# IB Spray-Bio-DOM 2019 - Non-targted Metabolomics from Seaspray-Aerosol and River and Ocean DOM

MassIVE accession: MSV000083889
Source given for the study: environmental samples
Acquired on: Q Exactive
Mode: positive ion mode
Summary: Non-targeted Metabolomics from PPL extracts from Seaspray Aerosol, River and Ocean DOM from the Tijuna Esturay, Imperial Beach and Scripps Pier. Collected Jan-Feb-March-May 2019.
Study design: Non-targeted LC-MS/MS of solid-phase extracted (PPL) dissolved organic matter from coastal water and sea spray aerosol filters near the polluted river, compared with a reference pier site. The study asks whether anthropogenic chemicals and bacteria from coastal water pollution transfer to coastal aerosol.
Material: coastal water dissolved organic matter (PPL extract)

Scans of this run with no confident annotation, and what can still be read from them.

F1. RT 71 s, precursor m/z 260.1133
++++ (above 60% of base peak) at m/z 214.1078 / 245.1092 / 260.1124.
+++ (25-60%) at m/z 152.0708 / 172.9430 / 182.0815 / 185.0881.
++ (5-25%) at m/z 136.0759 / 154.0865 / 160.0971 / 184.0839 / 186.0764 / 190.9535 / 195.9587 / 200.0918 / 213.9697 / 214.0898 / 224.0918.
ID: Likely formula C11H17NO6 ([M+H]+, ion C11H18NO6+).
Peaks: m/z 136.0759 C8H10NO+; m/z 152.0708 C8H10NO2+; m/z 154.0865 C8H12NO2+; m/z 160.0971 C7H14NO3+; m/z 182.0815 C9H12NO3+ (C2H6O3 lost); m/z 186.0764 C8H12NO4+ (C3H6O2 lost); m/z 200.0918 C9H14NO4+ (C2H4O2 lost); m/z 214.1078 C10H16NO4+ (CH2O2 lost); m/z 224.0918 C11H14NO4+ (2 H2O lost); m/z 260.1124 C11H18NO6+ precursor

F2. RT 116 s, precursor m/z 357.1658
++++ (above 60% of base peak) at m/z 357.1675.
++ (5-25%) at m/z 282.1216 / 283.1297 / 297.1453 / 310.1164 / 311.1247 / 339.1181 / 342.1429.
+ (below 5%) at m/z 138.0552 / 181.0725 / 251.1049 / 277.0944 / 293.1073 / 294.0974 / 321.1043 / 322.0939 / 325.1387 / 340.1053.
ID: Tentative composition C16H25N2O7+.
Peaks: m/z 138.0552 C7H8NO2+; m/z 277.0944 C14H15NO5+•; m/z 282.1216 C13H18N2O5+•; m/z 283.1297 C13H19N2O5+ (C3H6O2 lost); m/z 294.0974 C14H16NO6+ (C2H9NO lost); m/z 297.1453 C14H21N2O5+ (C2H4O2 lost); m/z 310.1164 C14H18N2O6+•; m/z 311.1247 C14H19N2O6+ (C2H6O lost); m/z 325.1387 C15H21N2O6+ (CH4O lost); m/z 342.1429 C15H22N2O7+•; m/z 357.1675 C16H25N2O7+ precursor

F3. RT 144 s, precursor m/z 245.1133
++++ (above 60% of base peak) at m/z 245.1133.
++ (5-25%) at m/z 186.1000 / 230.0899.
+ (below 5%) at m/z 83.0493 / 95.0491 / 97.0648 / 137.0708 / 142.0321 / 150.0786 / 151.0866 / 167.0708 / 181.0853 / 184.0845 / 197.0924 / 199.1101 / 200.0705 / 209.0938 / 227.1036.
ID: Likely Palythine, COC1=C(NCC(=O)O)CC(O)(CO)CC1=N (C10H16N2O5, [M+H]+).
Peaks: m/z 83.0493 C5H7O+; m/z 95.0491 C6H7O+; m/z 97.0648 C6H9O+; m/z 137.0708 C7H9N2O+; m/z 151.0866 C8H11N2O+ (C2H6O4 lost); m/z 167.0708 C9H11O3+ (CH6N2O2 lost); m/z 197.0924 C9H13N2O3+ (CH4O2 lost); m/z 227.1036 C10H15N2O4+ (H2O lost); m/z 230.0899 C9H14N2O5+•; m/z 245.1133 C10H17N2O5+ precursor
Structure candidates for C10H16N2O5 [M+H]+, most likely first: Palythine, COC1=C(NCC(=O)O)CC(O)(CO)CC1=N, p=0.75; none of these, p=0.25

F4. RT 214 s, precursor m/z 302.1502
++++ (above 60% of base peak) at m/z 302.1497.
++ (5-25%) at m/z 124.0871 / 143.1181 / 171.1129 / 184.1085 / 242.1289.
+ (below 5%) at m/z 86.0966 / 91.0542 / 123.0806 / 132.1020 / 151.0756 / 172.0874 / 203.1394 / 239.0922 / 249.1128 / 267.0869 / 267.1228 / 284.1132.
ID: Tentative composition C16H20N3O3+. The call may need more than this one scan.
Peaks: m/z 86.0966 C5H12N+; m/z 91.0542 C7H7+; m/z 124.0871 C6H10N3+; m/z 132.1020 C6H14NO2+; m/z 143.1181 C7H15N2O+; m/z 151.0756 C9H11O2+; m/z 171.1129 C8H15N2O2+; m/z 172.0874 C10H10N3+; m/z 184.1085 C8H14N3O2+; m/z 242.1289 C14H16N3O+ (C2H4O2 lost); m/z 302.1497 C16H20N3O3+ precursor
Structure candidates for C16H19N3O3 [M+H]+, most likely first: prolyltryptophan, O=C(O)C(Cc1c[nH]c2ccccc12)NC(=O)C1CCCN1, p=0.38; none of these, p=0.62

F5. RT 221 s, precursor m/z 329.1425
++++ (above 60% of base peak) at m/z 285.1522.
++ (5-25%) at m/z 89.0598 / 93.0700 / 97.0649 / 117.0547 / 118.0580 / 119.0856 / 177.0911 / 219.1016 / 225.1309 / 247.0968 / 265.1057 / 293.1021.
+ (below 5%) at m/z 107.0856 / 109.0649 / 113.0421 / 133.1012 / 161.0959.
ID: Tentative composition C15H22NO7+. What was isolated is the M+1 isotope of that ion.

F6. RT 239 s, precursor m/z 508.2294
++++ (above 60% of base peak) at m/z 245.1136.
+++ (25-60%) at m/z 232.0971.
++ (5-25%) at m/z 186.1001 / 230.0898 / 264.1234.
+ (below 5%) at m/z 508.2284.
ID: Formula candidates: C24H34N3O9+ (score 0.47, explains 89%). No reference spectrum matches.

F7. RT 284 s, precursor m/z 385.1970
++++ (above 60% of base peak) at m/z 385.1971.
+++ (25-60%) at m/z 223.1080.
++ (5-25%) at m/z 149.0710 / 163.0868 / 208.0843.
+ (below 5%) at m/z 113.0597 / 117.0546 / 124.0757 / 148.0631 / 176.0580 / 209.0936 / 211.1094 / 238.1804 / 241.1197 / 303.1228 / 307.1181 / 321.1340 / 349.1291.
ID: Low-mass fragments fit 124.0757 C7H10NO+, 117.0546 C5H9O3+, 113.0597 C6H9O2+. Formula candidates: C18H29N2O7+ (score 0.47, explains 86%). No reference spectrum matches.

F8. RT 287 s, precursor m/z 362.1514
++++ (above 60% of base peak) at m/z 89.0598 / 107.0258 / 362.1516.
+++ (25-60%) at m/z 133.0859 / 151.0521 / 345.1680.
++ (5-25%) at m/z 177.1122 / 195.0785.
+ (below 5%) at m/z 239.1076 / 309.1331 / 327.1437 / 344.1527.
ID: Formula candidates: C19H25NO4P+ (score 0.54, explains 66%). Assuming C19H25NO4P+: fragments: 195.0785 C7H16O4P+, 151.0521 C5H12O3P+. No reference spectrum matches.
